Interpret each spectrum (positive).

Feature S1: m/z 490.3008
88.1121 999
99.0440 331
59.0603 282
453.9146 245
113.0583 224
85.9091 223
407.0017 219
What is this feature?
Small ions: 99.0440 C5H7O2+, 88.1121 C5H14N+, 59.0603 C2H7N2+. The spectrum may be mixed. It comes off at 1719 s. Energy setting: 30.

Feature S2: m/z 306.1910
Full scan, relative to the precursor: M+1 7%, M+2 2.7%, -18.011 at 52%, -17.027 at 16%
97.0644 999 C6H9O+
113.0595 867 C6H9O2+
176.0460 830
283.7921 799
What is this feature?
Ion formula probably C14H28NO6+. It comes off at 1718 s. Energy setting: 30.

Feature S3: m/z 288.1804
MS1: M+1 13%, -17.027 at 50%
106.0862 999 C4H12NO2+
88.0757 280 C4H10NO+
273.9825 259
113.0598 257 C6H9O2+
200.8643 228
Which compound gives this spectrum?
Ion formula probably C14H26NO5+. It comes off at 1722 s. Energy setting: 30.

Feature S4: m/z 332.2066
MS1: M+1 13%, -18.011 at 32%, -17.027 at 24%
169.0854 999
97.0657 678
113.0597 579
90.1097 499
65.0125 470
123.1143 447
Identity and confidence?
Ion formula probably C16H30NO6+. A better scan would help confirm this. It comes off at 1720 s. Energy setting: 30.

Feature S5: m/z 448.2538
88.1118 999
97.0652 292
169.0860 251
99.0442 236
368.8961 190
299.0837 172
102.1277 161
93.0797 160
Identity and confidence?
Small ions: 169.0860 C9H13O3+, 102.1277 C6H16N+, 99.0442 C5H7O2+, 88.1118 C5H14N+. The spectrum may be mixed. It comes off at 1720 s. Energy setting: 30.

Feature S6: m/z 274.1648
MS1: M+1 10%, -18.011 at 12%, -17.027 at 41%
239.1285 999
113.0597 814 C6H9O2+
101.0596 741 C5H9O2+
193.1227 710 C12H17O2+ (CH7NO3 lost)
257.1385 539 C13H21O5+ (NH3 lost)
211.1331 427 C12H19O3+ (CH5NO2 lost)
193.1608 397
151.1137 390
84.0249 384
Best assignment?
Ion C13H24NO5+, likely [M+NH4]+ of C13H20O5; structure open. It comes off at 1722 s. Energy setting: 30.

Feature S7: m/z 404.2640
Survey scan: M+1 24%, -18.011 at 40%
88.1122 999 C5H14N+
169.0861 475 C9H13O3+
99.0443 389 C5H7O2+
113.0598 356 C6H9O2+
175.0362 272
Which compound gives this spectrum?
Ion formula probably C20H38NO7+. A better scan would help confirm this. It comes off at 1720 s. Energy setting: 30.

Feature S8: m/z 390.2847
88.1120 999 C5H14N+
149.0236 956 C8H5O3+
74.0967 752 C4H12N+
262.7190 490
55.9554 432
99.0435 430 C5H7O2+
101.0605 421 C5H9O2+
155.9492 414
What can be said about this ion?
Ion formula probably C20H40NO6+. A better scan would help confirm this. The spectrum may be mixed. It comes off at 1719 s. Energy setting: 30.

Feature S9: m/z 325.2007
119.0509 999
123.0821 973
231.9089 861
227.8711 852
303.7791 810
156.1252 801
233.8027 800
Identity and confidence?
Ion formula probably C18H29O5+. A better scan would help confirm this. Much of the strong signal is not assigned to this ion. The spectrum may be mixed. It comes off at 1719 s. Energy setting: 30.

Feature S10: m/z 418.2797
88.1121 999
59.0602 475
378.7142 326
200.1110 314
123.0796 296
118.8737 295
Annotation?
Ion formula probably C21H40NO7+. A better scan would help confirm this. Much of the strong signal is not assigned to this ion. The spectrum may be mixed. It comes off at 1719 s. Energy setting: 30.

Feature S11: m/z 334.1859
97.0648 999 C6H9O+
101.0597 692 C5H9O2+
113.0598 692 C6H9O2+
131.0700 529 C6H11O3+
169.0852 387 C9H13O3+
99.0443 377 C5H7O2+
109.0651 361 C7H9O+
69.0696 340 C5H9+
What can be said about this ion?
Ion C15H28NO7+, likely [M+NH4]+ of C15H24O7; structure open. The spectrum may be mixed. It comes off at 1718 s. Energy setting: 30.

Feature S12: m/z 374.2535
88.1119 999 C5H14N+
74.0964 908 C4H12N+
123.0802 646 C8H11O+
169.0863 600 C9H13O3+
161.8914 560
160.0443 491
204.2057 482
113.0592 450 C6H9O2+
Which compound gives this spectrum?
Ion formula probably C19H36NO6+. A better scan would help confirm this. The spectrum may be mixed. It comes off at 1718 s. Energy setting: 30.

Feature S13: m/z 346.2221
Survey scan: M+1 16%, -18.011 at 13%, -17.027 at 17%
88.1118 999 C5H14N+
113.0595 946 C6H9O2+
99.0439 822 C5H7O2+
97.0645 783 C6H9O+
74.0963 747 C4H12N+
123.0802 530 C8H11O+
101.0593 488 C5H9O2+
169.0852 397 C9H13O3+
59.0603 351
95.0852 349 C7H11+
115.0753 347 C6H11O2+
111.0803 344 C7H11O+
109.1006 299 C8H13+
185.0810 245 C9H13O4+
137.0952 239 C9H13O+
125.0595 236 C7H9O2+
60.0807 225 C3H10N+
69.0698 220 C5H9+
102.1276 215 C6H16N+
123.1169 214 C9H15+
121.1011 213 C9H13+
109.0648 203 C7H9O+
155.1067 201 C9H15O2+
141.0910 197 C8H13O2+
153.0912 191 C9H13O2+
346.2207 190 C17H32NO6+ (precursor)
167.1066 177 C10H15O2+
157.0860 174 C8H13O3+
What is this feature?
Ion formula probably C17H32NO6+. A better scan would help confirm this. It comes off at 1720 s. Energy setting: 30.
Structure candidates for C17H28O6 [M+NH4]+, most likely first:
CCCCCCCCCCC(C(=O)O)C1(C(=O)O)CCC(=O)O1: 0.21
none of these: 0.79

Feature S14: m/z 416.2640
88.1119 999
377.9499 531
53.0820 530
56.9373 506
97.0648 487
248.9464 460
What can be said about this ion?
Ion formula probably C21H38NO7+. This ion alone may not settle the call. Much of the strong signal is not assigned to this ion. The spectrum may be mixed. It comes off at 1719 s. Energy setting: 30.

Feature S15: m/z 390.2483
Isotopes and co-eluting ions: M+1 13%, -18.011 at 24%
88.1119 999 C5H14N+
74.0964 767 C4H12N+
169.0860 607 C9H13O3+
279.1164 538
123.0808 532 C8H11O+
Which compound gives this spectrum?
Ion formula probably C19H36NO7+. A better scan would help confirm this. It comes off at 1720 s. Energy setting: 30.

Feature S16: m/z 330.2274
88.1113 999 C5H14N+
256.8956 935
293.0448 853
161.0316 844
What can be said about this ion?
Ion formula probably C17H32NO5+. The spectrum may be mixed. It comes off at 1722 s. Energy setting: 30.
Structure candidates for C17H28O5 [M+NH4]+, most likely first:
Arteether, CCOC1OC2OC3(C)CCC4C(C)CCC(C1C)C24OO3: 0.30
none of these: 0.70

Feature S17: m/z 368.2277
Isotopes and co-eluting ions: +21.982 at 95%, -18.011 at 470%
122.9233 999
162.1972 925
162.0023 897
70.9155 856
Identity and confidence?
Ion formula probably C16H34NO8+. This ion alone may not settle the call. Much of the strong signal is not assigned to this ion. It comes off at 1720 s. Energy setting: 30.

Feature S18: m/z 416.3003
88.1120 999 C5H14N+
74.0959 469 C4H12N+
344.2228 443
317.9508 418
Which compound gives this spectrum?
Ion formula probably C22H42NO6+. A better scan would help confirm this. The spectrum may be mixed. It comes off at 1721 s. Energy setting: 30.

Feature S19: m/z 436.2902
99.0439 999 C5H7O2+
97.0646 867 C6H9O+
328.6692 597
111.0824 544
Identity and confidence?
Ion C21H42NO8+, likely [M+NH4]+ of C21H38O8; structure open. The spectrum may be mixed. It comes off at 1719 s. Energy setting: 30.
Structure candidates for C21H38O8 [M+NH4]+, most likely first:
erythronolide A, CCC1OC(=O)C(C)C(O)C(C)C(O)C(C)(O)CC(C)C(=O)C(C)C(O)C1(C)O: 0.44
none of these: 0.56

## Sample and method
Organism: Caenorhabditis elegans
Mass spectrometer: Thermo Orbitrap ID-X Tribrid
This injection: medium: NGM plates with OP50, 51 mM NaCl; time: day 1 adult; method: positive mode lipidomics, C18; material: whole worms (day 1 adults); genotype: osm-8(dr170) ptr-23(dr180) double mutant; sample source: C.Elegans tissue
Data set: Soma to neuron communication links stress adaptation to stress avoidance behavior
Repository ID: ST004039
